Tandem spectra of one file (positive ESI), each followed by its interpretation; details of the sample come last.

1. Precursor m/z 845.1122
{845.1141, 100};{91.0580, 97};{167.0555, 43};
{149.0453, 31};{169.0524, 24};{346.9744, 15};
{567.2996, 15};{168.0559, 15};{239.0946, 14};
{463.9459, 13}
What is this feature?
Low-mass fragments fit 149.0453 C5H9O5+. Observed at 11.1 min.

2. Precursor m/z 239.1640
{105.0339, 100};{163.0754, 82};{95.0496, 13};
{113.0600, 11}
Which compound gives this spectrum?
Ion C14H23O3+, likely [M+H]+ of C14H22O3; structure open. (p = 0.85). Observed at 8.0 min.
Assigned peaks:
m/z 95.0496 C6H7O+
m/z 105.0339 C7H5O+
m/z 113.0600 C6H9O2+

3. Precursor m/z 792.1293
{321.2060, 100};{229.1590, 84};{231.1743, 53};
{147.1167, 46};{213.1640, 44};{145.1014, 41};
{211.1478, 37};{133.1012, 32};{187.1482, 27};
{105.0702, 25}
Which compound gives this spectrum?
Low-mass fragments fit 147.1167 C11H15+, 145.1014 C11H13+, 133.1012 C10H13+, 105.0702 C8H9+. Observed at 8.1 min.

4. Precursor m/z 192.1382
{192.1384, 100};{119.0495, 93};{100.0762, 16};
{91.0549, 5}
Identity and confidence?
[M+H]+ of C12H17NO; best candidate, uncertain: DEET, CCN(CC)C(=O)c1cccc(C)c1. (p = 0.58). Observed at 8.0 min.
Candidates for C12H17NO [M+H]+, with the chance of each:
0.58 DEET, CCN(CC)C(=O)c1cccc(C)c1
0.06 N,N-diethyl-4-methylbenzamide, CCN(CC)C(=O)c1ccc(C)cc1
0.04 N,N-diethyl-2-methylbenzamide, CCN(CC)C(=O)c1ccccc1C
0.32 other
Assigned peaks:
m/z 91.0549 C7H7+
m/z 100.0762 C5H10NO+ loss of C7H8
m/z 119.0495 C8H7O+ loss of C4H11N
m/z 192.1384 C12H18NO+ (precursor)

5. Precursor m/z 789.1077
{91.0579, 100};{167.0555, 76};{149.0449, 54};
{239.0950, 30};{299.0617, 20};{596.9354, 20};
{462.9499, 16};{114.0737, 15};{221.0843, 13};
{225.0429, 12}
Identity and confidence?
Low-mass fragments fit 149.0449 C5H9O5+. Observed at 11.1 min.

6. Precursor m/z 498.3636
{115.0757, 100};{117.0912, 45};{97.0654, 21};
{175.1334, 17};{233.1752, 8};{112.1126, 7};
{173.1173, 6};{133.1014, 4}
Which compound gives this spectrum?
Ion C24H52NO9+, likely [M+NH4]+ of C24H48O9; structure open. (p = 0.90). Observed at 8.4 min.
Assigned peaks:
m/z 97.0654 C6H9O+
m/z 115.0757 C6H11O2+
m/z 117.0912 C6H13O2+
m/z 133.1014 C10H13+
m/z 173.1173 C9H17O3+
m/z 175.1334 C9H19O3+
m/z 233.1752 C12H25O4+

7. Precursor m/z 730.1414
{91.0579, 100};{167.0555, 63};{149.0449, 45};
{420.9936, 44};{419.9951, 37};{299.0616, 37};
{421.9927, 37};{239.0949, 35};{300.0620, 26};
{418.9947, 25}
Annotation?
Low-mass fragments fit 149.0449 C5H9O5+. Observed at 11.0 min.

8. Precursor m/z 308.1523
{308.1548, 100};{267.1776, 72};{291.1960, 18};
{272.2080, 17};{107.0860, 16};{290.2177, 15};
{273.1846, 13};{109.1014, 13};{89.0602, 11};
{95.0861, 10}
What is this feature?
Ion formula probably C16H23ClN3O+. This scan alone may not settle the call. Observed at 9.8 min.

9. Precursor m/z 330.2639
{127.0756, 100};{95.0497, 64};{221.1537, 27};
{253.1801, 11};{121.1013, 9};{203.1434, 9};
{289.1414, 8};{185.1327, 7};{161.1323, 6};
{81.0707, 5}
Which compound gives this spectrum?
Ion C18H36NO4+, likely [M+NH4]+ of C18H32O4; structure open. (p = 0.89). Observed at 9.0 min.
Assigned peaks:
m/z 81.0707 C6H9+
m/z 95.0497 C6H7O+
m/z 121.1013 C9H13+
m/z 127.0756 C7H11O2+
m/z 161.1323 C12H17+
m/z 253.1801 C15H25O3+ loss of C3H11NO

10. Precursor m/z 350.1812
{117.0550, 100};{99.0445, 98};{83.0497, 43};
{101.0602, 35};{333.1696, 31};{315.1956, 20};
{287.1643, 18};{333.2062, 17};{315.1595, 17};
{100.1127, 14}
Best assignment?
Ion C15H28NO8+, likely [M+NH4]+ of C15H24O8; structure open. (p = 0.73). Observed at 8.6 min.
Assigned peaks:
m/z 83.0497 C5H7O+
m/z 99.0445 C5H7O2+
m/z 101.0602 C5H9O2+
m/z 117.0550 C5H9O3+

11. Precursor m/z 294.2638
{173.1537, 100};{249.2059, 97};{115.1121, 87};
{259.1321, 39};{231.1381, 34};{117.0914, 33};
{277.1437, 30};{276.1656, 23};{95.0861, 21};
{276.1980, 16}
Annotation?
Ion C15H36NO4+, likely [M+NH4]+ of C15H32O4; structure open. (p = 0.84). Observed at 8.4 min.
Candidates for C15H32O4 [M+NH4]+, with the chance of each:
0.10 1-[2-[2-(2-ethoxypropoxy)propoxy]propoxy]butane, CCCCOCC(C)OCC(C)OCC(C)OCC
0.90 other
Assigned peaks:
m/z 95.0861 C7H11+
m/z 115.1121 C7H15O+
m/z 117.0914 C6H13O2+
m/z 249.2059 C13H29O4+ loss of C2H7N

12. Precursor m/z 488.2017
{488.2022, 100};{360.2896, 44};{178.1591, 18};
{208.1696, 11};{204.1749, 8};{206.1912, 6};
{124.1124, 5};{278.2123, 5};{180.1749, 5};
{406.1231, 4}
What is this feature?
Low-mass fragments fit 124.1124 C8H14N+. Observed at 8.3 min.

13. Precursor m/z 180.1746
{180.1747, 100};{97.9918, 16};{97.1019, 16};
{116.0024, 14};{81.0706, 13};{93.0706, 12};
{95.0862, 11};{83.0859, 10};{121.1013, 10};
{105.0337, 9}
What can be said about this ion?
The ion is C12H22N+. Possibly formed in the source. Observed at 7.6 min.

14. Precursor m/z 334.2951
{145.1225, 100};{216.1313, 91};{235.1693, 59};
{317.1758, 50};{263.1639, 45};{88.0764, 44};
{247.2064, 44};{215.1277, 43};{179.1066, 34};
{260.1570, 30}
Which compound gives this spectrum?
Ion formula probably C18H40NO4+. Some main peaks are unassigned, so the spectrum may be mixed. Observed at 9.5 min.

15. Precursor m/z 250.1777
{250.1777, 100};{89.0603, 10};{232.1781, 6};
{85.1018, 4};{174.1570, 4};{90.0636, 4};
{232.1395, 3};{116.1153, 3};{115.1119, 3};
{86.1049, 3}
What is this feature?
The ion is C13H25NNaO2+. Another ion of the same compound would help confirm this. Observed at 8.6 min.

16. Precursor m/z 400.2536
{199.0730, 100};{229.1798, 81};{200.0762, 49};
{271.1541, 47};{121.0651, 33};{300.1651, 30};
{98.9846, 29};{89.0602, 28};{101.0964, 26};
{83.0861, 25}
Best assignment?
[M+H]+ of C18H39O7P, probably Tri(butoxyethyl)phosphate, CCCCOCCOP(=O)(OCCOCCCC)OCCOCCCC. The selected precursor is its M+1 isotope peak. (p = 0.75). Observed at 10.3 min.

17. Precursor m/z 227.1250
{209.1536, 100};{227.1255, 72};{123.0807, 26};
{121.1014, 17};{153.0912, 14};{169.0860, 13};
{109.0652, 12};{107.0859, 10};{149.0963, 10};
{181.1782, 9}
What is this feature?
Ion formula probably C10H20NaO4+. This spectrum alone may not be enough to confirm it. Observed at 7.7 min.

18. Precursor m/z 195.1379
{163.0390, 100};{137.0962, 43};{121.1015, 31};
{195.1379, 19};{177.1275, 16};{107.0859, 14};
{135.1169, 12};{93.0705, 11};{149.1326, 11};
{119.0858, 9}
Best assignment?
The ion is C12H19O2+. Possibly formed in the source. (p = 0.99). Observed at 7.3 min.
Assigned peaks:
m/z 93.0705 C7H9+
m/z 107.0859 C8H11+ loss of C4H8O2
m/z 119.0858 C9H11+ loss of C3H8O2
m/z 121.1015 C9H13+ loss of C3H6O2
m/z 135.1169 C10H15+ loss of C2H4O2
m/z 137.0962 C9H13O+ loss of C3H6O
m/z 149.1326 C11H17+ loss of CH2O2
m/z 177.1275 C12H17O+ loss of H2O
m/z 195.1379 C12H19O2+ (precursor)

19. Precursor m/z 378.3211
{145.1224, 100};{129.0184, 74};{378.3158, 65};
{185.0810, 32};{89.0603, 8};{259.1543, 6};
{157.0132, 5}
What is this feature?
Low-mass fragments fit 145.1224 C8H17O2+, 89.0603 C4H9O2+. Observed at 10.4 min.

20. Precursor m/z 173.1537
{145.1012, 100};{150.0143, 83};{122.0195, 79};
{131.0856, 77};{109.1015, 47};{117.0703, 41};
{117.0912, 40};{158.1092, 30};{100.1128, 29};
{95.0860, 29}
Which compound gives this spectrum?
Ion C10H21O2+, likely [M+H]+ of C10H20O2; structure open. Observed at 8.4 min.

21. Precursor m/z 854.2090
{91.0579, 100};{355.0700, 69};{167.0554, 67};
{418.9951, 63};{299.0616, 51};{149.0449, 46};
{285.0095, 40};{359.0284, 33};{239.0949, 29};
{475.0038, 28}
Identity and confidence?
Reads as siloxane background ion. (p = 0.95). Observed at 11.2 min.

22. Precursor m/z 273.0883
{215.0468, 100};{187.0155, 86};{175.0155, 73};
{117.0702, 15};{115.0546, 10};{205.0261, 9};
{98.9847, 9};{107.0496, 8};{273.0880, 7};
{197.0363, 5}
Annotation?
Ion formula probably C12H18O5P+. (p = 0.78). Observed at 7.7 min.
Assigned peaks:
m/z 98.9847 H4O4P+
m/z 107.0496 C7H7O+
m/z 115.0546 C9H7+
m/z 117.0702 C9H9+
m/z 175.0155 C6H8O4P+ loss of C6H10O
m/z 187.0155 C7H8O4P+ loss of C5H10O
m/z 197.0363 C9H10O3P+ loss of C3H8O2
m/z 205.0261 C7H10O5P+ loss of C5H8
m/z 215.0468 C9H12O4P+ loss of C3H6O
m/z 273.0880 C12H18O5P+ (precursor)

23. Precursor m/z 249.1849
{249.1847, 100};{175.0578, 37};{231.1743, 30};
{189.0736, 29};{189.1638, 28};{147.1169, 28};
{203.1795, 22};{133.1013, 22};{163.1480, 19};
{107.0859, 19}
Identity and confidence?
The ion is C16H25O2+. (p = 1.00). Observed at 9.2 min.
Assigned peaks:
m/z 107.0859 C8H11+
m/z 133.1013 C10H13+
m/z 147.1169 C11H15+
m/z 163.1480 C12H19+ loss of C4H6O2
m/z 189.1638 C14H21+ loss of C2H4O2
m/z 203.1795 C15H23+ loss of CH2O2
m/z 231.1743 C16H23O+ loss of H2O
m/z 249.1847 C16H25O2+ (precursor)

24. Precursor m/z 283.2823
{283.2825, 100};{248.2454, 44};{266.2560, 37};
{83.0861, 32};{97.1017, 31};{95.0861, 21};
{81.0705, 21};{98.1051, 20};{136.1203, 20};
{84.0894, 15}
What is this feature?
The ion is C18H36NO+. The selected precursor is its M+1 isotope peak. Observed at 11.2 min.

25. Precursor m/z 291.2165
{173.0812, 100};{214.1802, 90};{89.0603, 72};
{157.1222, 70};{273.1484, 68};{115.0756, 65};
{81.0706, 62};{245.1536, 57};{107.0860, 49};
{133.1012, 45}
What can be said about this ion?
Ion formula probably C15H31O5+. (p = 0.75). Observed at 7.9 min.
Assigned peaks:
m/z 81.0706 C6H9+
m/z 89.0603 C4H9O2+
m/z 107.0860 C8H11+
m/z 115.0756 C6H11O2+
m/z 133.1012 C10H13+
m/z 157.1222 C9H17O2+

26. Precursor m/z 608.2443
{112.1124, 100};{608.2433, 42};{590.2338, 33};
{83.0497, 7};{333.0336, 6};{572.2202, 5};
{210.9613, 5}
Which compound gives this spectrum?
Neutral losses: H2O to 590.2338. Low-mass fragments fit 112.1124 C7H14N+, 83.0497 C5H7O+. Observed at 9.9 min.

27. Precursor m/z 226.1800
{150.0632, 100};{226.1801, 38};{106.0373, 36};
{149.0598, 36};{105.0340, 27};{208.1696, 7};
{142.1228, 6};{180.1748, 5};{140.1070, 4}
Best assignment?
The ion is C13H24NO2+. This scan alone may not settle the call. Some main peaks are unassigned, so the spectrum may be mixed. Observed at 7.8 min.

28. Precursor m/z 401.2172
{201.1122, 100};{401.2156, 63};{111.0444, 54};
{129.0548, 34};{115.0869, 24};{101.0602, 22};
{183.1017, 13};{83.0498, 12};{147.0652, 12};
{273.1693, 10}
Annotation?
Possibly a dimer of the ion at 201.1122. Ranked ion formulas (unconfirmed): C20H33O8+ (86% of fragment height). Top candidate: [M+H]+ of C20H32O8. Under C20H33O8+: fragments: 273.1693 C14H25O5+, 201.1122 C10H17O4+, 183.1017 C10H15O3+, 147.0652 C6H11O4+, 129.0548 C6H9O3+, 111.0444 C6H7O2+, 101.0602 C5H9O2+, 83.0498 C5H7O+. Observed at 9.8 min.

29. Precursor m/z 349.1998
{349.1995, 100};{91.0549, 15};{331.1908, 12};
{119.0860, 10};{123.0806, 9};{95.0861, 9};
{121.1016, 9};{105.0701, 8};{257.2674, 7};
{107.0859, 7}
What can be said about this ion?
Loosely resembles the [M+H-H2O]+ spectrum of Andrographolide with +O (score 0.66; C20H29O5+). Ranked ion formulas (unconfirmed): C20H29O5+ (91% of fragment height). Under C20H29O5+: main product ions: 331.1908 C20H27O4+, 123.0806 C8H11O+, 121.1016 C9H13+, 119.0860 C9H11+, 107.0859 C8H11+, 105.0701 C8H9+, 95.0861 C7H11+, 91.0549 C7H7+. Neutral losses: H2O to 331.1908. Observed at 9.1 min.

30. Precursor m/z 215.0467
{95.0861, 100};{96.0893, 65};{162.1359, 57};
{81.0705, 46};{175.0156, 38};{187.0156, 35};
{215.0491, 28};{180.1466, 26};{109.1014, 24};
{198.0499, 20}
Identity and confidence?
Ion formula probably C9H12O4P+. This spectrum alone may not be enough to confirm it. (p = 0.81). Observed at 7.6 min.
Assigned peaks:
m/z 81.0705 C6H9+
m/z 95.0861 C7H11+
m/z 175.0156 C6H8O4P+ loss of C3H4
m/z 187.0156 C7H8O4P+ loss of C2H4
m/z 215.0491 C9H12O4P+ (precursor)

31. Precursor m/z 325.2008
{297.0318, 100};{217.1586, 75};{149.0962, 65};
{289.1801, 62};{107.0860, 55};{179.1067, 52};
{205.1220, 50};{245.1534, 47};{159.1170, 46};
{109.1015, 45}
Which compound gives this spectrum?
The ion is C18H29O5+. (p = 1.00). Observed at 8.5 min.
Assigned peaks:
m/z 107.0860 C8H11+
m/z 109.1015 C8H13+
m/z 149.0962 C10H13O+
m/z 159.1170 C12H15+
m/z 179.1067 C11H15O2+
m/z 205.1220 C13H17O2+
m/z 217.1586 C15H21O+
m/z 245.1534 C16H21O2+ loss of C2H8O3
m/z 289.1801 C18H25O3+ loss of 2 H2O

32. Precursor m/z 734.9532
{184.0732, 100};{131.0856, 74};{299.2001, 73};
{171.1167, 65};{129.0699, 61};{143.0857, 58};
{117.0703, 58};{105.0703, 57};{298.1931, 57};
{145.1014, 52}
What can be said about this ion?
Low-mass fragments fit 171.1167 C13H15+, 145.1014 C11H13+, 143.0857 C11H11+, 131.0856 C10H11+, 129.0699 C10H9+, 117.0703 C9H9+, 105.0703 C8H9+. Observed at 9.8 min.

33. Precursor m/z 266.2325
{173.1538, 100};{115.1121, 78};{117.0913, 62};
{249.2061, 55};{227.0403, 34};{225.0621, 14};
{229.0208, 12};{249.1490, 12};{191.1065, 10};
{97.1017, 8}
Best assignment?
[M+NH4]+ of C13H28O4; a weak lead is Tri(propylene glycol) butyl ether, CCCCOCC(C)OCC(C)OCC(C)O or something close to it. (p = 0.51). Observed at 8.4 min.
Candidates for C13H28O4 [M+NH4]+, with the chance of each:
0.07 Tri(propylene glycol) butyl ether, CCCCOCC(C)OCC(C)OCC(C)O
0.05 3-[3-(3-butoxypropoxy)propoxy]propan-1-ol, CCCCOCCCOCCCOCCCO
0.88 other
Assigned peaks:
m/z 97.1017 C7H13+
m/z 115.1121 C7H15O+
m/z 117.0913 C6H13O2+
m/z 173.1538 C10H21O2+ loss of C3H11NO2
m/z 249.2061 C13H29O4+ loss of NH3

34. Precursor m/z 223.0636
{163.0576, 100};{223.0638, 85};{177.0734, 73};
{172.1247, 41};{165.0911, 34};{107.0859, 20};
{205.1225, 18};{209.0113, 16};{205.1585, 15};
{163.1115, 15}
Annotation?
Low-mass fragments fit 107.0859 C8H11+. Observed at 8.4 min.

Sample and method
Source given for the study: environmental samples
Acquired on: Q Exactive
Preparation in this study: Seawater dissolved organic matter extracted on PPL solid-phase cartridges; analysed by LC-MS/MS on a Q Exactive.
Extract: PPL solid phase extraction
Material: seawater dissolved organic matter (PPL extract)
Setting: coastal survey (SMART)
Data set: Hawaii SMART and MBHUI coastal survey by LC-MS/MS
